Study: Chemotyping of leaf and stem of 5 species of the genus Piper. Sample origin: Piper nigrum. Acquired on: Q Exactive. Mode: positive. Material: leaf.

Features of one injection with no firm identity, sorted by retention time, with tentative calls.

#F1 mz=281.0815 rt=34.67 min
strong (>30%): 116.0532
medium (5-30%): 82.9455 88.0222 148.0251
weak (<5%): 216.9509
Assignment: Tentatively S-(diethylcarbamothioylsulfanyl) N,N-diethylcarbamothioate, CCN(CC)C(=O)SSC(=S)N(CC)CC or a related isomer (C10H20N2OS3, [M+H]+).
Chance of each structure for C10H20N2OS3 [M+H]+: S-(diethylcarbamothioylsulfanyl) N,N-diethylcarbamothioate, CCN(CC)C(=O)SSC(=S)N(CC)CC 0.43 | none of these 0.57
Annotated peaks: 88.0222: C3H6NS+ (C7H15NOS2 lost) | 116.0532: C5H10NS+ (C5H11NOS2 lost) | 148.0251: C5H10NS2+ (C5H11NOS lost)

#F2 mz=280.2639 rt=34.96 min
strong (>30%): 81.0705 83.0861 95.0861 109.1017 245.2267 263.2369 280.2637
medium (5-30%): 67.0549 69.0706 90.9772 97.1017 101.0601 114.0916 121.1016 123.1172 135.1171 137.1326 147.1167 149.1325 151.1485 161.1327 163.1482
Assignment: A weak lead: FA 18:2 amide, C18H33NO, [M+H]+.
Annotated peaks: 67.0549: C5H7+ | 69.0706: C5H9+ | 81.0705: C6H9+ (C12H25NO lost) | 83.0861: C6H11+ (C12H23NO lost) | 95.0861: C7H11+ (C11H23NO lost) | 97.1017: C7H13+ (C11H21NO lost) | 109.1017: C8H13+ (C10H21NO lost) | 114.0916: C6H12NO+ (C12H22 lost) | 121.1016: C9H13+ (C9H21NO lost) | 123.1172: C9H15+ (C9H19NO lost) | 135.1171: C10H15+ (C8H19NO lost) | 137.1326: C10H17+ (C8H17NO lost) | 147.1167: C11H15+ (C7H19NO lost) | 149.1325: C11H17+ (C7H17NO lost) | 151.1485: C11H19+ (C7H15NO lost) | 163.1482: C12H19+ (C6H15NO lost) | 245.2267: C18H29+ (H2O + NH3 lost) | 263.2369: C18H31O+ (NH3 lost) | 280.2637: C18H34NO+ (precursor)

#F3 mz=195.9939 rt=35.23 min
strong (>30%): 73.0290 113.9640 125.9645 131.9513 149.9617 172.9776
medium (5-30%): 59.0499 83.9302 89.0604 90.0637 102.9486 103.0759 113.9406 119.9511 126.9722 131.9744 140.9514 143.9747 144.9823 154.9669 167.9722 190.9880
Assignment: Reads as inorganic or metal-containing ion.

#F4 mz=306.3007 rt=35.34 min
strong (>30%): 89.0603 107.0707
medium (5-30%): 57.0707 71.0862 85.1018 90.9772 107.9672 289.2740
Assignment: Tentatively 2-(2-tridecoxyethoxy)ethanol, CCCCCCCCCCCCCOCCOCCO or a related isomer (C17H36O3, [M+NH4]+).
Chance of each structure for C17H36O3 [M+NH4]+: 2-(2-tridecoxyethoxy)ethanol, CCCCCCCCCCCCCOCCOCCO 0.64 | none of these 0.36
Annotated peaks: 57.0707: C4H9+ | 71.0862: C5H11+ | 85.1018: C6H13+ | 107.0707: C4H11O3+ (C13H29N lost) | 289.2740: C17H37O3+ (NH3 lost)

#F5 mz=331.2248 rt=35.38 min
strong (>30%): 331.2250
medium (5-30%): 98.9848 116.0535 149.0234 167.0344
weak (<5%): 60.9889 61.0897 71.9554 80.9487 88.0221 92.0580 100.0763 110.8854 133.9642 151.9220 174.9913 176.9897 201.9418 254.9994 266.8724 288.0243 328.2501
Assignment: Ion formula C19H32NaO3+; adduct and structure open. This ion alone may not settle the call.

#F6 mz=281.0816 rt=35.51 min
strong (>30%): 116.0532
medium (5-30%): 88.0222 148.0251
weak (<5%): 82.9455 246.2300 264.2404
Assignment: Tentatively S-(diethylcarbamothioylsulfanyl) N,N-diethylcarbamothioate, CCN(CC)C(=O)SSC(=S)N(CC)CC or a related isomer (C10H20N2OS3, [M+H]+).
Chance of each structure for C10H20N2OS3 [M+H]+: S-(diethylcarbamothioylsulfanyl) N,N-diethylcarbamothioate, CCN(CC)C(=O)SSC(=S)N(CC)CC 0.46 | none of these 0.54
Annotated peaks: 88.0222: C3H6NS+ (C7H15NOS2 lost) | 116.0532: C5H10NS+ (C5H11NOS2 lost) | 148.0251: C5H10NS2+ (C5H11NOS lost)

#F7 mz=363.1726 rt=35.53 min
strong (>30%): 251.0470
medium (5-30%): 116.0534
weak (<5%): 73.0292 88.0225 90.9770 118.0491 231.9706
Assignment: Likely 2-Ethylhexyl diphenyl phosphate, CCCCC(CC)COP(=O)(Oc1ccccc1)Oc1ccccc1 (C20H27O4P, [M+H]+). Class: Organic phosphoric acids and derivatives.
Chance of each structure for C20H27O4P [M+H]+: 2-Ethylhexyl diphenyl phosphate, CCCCC(CC)COP(=O)(Oc1ccccc1)Oc1ccccc1 0.84 | octyl diphenyl phosphate, CCCCCCCCOP(=O)(Oc1ccccc1)Oc1ccccc1 0.04 | none of these 0.12
Annotated peaks: 251.0470: C12H12O4P+ (C8H16 lost)

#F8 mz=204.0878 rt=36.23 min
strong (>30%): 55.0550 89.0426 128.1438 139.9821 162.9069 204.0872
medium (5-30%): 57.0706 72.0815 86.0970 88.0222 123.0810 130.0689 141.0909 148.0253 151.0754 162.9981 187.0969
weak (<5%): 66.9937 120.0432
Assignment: Ion formula C9H18NS2+; adduct and structure open.
Annotated peaks: 55.0550: C4H7+ (C5H11NS2 lost) | 57.0706: C4H9+ (C5H9NS2 lost) | 72.0815: C4H10N+ (C5H8S2 lost) | 86.0970: C5H12N+ (C4H6S2 lost) | 88.0222: C3H6NS+ (C6H12S lost) | 89.0426: C4H9S+ (C5H9NS lost) | 128.1438: C8H18N+ (CS2 lost) | 130.0689: C6H12NS+ (C3H6S lost) | 148.0253: C5H10NS2+ (C4H8 lost) | 204.0872: C9H18NS2+ (precursor)

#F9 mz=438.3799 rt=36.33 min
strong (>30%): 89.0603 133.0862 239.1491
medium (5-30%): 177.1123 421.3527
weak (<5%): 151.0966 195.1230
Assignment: Ion C23H52NO6+, likely [M+NH4]+ of C23H48O6; structure open. Class: Organooxygen compounds.
Chance of each structure for C23H48O6 [M+NH4]+: 2-[2-[2-[2-(2-tridecoxyethoxy)ethoxy]ethoxy]ethoxy]ethanol, CCCCCCCCCCCCCOCCOCCOCCOCCOCCO 0.20 | CCCCCCCCCCCC(C)OCCOCCOCCOCCOCCO (in silico) 0.11 | none of these 0.69
Annotated peaks: 151.0966: C6H15O4+ | 195.1230: C8H19O5+ | 239.1491: C10H23O6+ (C13H29N lost) | 421.3527: C23H49O6+ (NH3 lost)

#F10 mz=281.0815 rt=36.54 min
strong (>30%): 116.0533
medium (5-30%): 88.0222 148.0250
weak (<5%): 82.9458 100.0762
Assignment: Tentatively S-(diethylcarbamothioylsulfanyl) N,N-diethylcarbamothioate, CCN(CC)C(=O)SSC(=S)N(CC)CC or a related isomer (C10H20N2OS3, [M+H]+).
Chance of each structure for C10H20N2OS3 [M+H]+: S-(diethylcarbamothioylsulfanyl) N,N-diethylcarbamothioate, CCN(CC)C(=O)SSC(=S)N(CC)CC 0.47 | none of these 0.53
Annotated peaks: 88.0222: C3H6NS+ (C7H15NOS2 lost) | 116.0533: C5H10NS+ (C5H11NOS2 lost) | 148.0250: C5H10NS2+ (C5H11NOS lost)

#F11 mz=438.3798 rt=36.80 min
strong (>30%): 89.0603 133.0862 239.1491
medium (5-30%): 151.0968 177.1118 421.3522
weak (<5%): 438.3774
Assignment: Ion C23H52NO6+, likely [M+NH4]+ of C23H48O6; structure open. Class: Organooxygen compounds.
Chance of each structure for C23H48O6 [M+NH4]+: 2-[2-[2-[2-(2-tridecoxyethoxy)ethoxy]ethoxy]ethoxy]ethanol, CCCCCCCCCCCCCOCCOCCOCCOCCOCCO 0.20 | CCCCCCCCCCCC(C)OCCOCCOCCOCCOCCO (in silico) 0.11 | none of these 0.69
Annotated peaks: 151.0968: C6H15O4+ | 239.1491: C10H23O6+ (C13H29N lost) | 421.3522: C23H49O6+ (NH3 lost) | 438.3774: C23H52NO6+ (precursor)

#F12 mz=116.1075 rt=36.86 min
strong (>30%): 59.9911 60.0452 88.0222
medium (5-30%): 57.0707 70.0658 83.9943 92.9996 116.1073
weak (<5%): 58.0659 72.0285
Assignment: Ion formula C6H14NO+; adduct and structure open. Much of the strong signal is not assigned to this ion.

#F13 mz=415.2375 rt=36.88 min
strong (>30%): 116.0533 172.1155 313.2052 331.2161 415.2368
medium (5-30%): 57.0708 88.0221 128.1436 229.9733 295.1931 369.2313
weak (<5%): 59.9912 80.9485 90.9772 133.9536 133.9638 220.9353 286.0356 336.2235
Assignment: Precursor loses CH2O2 to 369.2313. Fragments with one fitting formula: 128.1436 C8H18N+. Formula: undetermined. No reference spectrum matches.

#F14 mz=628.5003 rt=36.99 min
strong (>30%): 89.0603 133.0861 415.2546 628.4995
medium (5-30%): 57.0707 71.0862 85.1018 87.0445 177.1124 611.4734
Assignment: Ion C32H70NO10+, likely [M+NH4]+ of C32H66O10; structure open. Class: Organooxygen compounds.
Chance of each structure for C32H66O10 [M+NH4]+: CCCCCCCCCCCCCCOCCOCCOCCOCCOCCOCCOCCOCCOCCO 0.30 | none of these 0.70
Annotated peaks: 57.0707: C4H9+ | 71.0862: C5H11+ | 85.1018: C6H13+ | 87.0445: C4H7O2+ | 89.0603: C4H9O2+ | 133.0861: C6H13O3+ | 177.1124: C8H17O4+ | 415.2546: C18H39O10+ | 611.4734: C32H67O10+ (NH3 lost) | 628.4995: C32H70NO10+ (precursor)

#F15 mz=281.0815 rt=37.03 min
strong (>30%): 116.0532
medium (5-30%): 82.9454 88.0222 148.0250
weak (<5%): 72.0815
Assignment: Tentatively S-(diethylcarbamothioylsulfanyl) N,N-diethylcarbamothioate, CCN(CC)C(=O)SSC(=S)N(CC)CC or a related isomer (C10H20N2OS3, [M+H]+).
Chance of each structure for C10H20N2OS3 [M+H]+: S-(diethylcarbamothioylsulfanyl) N,N-diethylcarbamothioate, CCN(CC)C(=O)SSC(=S)N(CC)CC 0.47 | none of these 0.53
Annotated peaks: 88.0222: C3H6NS+ (C7H15NOS2 lost) | 116.0532: C5H10NS+ (C5H11NOS2 lost) | 148.0250: C5H10NS2+ (C5H11NOS lost)

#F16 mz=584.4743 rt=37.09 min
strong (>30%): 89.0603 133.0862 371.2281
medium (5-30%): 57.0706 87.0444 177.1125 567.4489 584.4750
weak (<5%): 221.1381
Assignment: Tentatively CCCCCCCCCCCCCCOCCOCCOCCOCCOCCOCCOCCOCCO or a related isomer (C30H62O9, [M+NH4]+). Class: Organooxygen compounds.
Chance of each structure for C30H62O9 [M+NH4]+: CCCCCCCCCCCCCCOCCOCCOCCOCCOCCOCCOCCOCCO 0.59 | none of these 0.41
Annotated peaks: 57.0706: C4H9+ | 87.0444: C4H7O2+ | 89.0603: C4H9O2+ | 133.0862: C6H13O3+ | 177.1125: C8H17O4+ | 221.1381: C10H21O5+ | 371.2281: C16H35O9+ | 567.4489: C30H63O9+ (NH3 lost) | 584.4750: C30H66NO9+ (precursor)

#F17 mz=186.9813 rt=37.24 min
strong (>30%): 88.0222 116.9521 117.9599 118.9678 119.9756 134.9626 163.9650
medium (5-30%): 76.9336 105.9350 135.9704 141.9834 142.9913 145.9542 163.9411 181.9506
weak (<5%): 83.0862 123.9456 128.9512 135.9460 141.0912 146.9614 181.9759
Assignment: Reads as inorganic or metal-containing ion.

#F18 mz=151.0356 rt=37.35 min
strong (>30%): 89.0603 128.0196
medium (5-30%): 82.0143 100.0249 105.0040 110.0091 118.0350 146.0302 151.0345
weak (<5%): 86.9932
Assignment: Reads as magnesium adduct ion (MgC5H7N2O2+).

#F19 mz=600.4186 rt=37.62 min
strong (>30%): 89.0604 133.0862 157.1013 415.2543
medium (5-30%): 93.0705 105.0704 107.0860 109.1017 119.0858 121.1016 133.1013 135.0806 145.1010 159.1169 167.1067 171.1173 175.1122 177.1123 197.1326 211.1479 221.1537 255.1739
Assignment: Fragments with one fitting formula: 171.1173 C13H15+, 159.1169 C12H15+, 157.1013 C12H13+, 145.1010 C11H13+, 135.0806 C9H11O+, 133.1013 C10H13+, 133.0862 C6H13O3+, 121.1016 C9H13+, 119.0858 C9H11+, 109.1017 C8H13+, 107.0860 C8H11+, 105.0704 C8H9+, 93.0705 C7H9+, 89.0604 C4H9O2+. Often a marker: 133.0862 (polyethylene glycol unit), 89.0604 (polyethylene glycol unit); isomers are possible. Formula: undetermined. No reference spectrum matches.

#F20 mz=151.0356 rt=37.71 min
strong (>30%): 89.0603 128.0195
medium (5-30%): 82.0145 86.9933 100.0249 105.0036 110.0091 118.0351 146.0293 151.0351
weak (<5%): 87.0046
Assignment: Reads as magnesium adduct ion (MgC5H7N2O2+).

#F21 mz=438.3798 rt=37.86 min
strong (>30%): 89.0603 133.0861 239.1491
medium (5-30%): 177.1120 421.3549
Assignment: Ion C23H52NO6+, likely [M+NH4]+ of C23H48O6; structure open. Class: Organooxygen compounds.
Chance of each structure for C23H48O6 [M+NH4]+: 2-[2-[2-[2-(2-tridecoxyethoxy)ethoxy]ethoxy]ethoxy]ethanol, CCCCCCCCCCCCCOCCOCCOCCOCCOCCO 0.13 | CCCCCCCCCCCC(C)OCCOCCOCCOCCOCCO (in silico) 0.08 | CCCCCCCC(CCCCC)OCCOCCOCCOCCOCCO 0.03 | none of these 0.76
Annotated peaks: 239.1491: C10H23O6+ (C13H29N lost)

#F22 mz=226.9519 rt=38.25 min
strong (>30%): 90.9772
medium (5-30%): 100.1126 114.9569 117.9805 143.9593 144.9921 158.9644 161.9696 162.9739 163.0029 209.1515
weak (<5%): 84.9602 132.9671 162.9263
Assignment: Reads as inorganic or metal-containing ion.
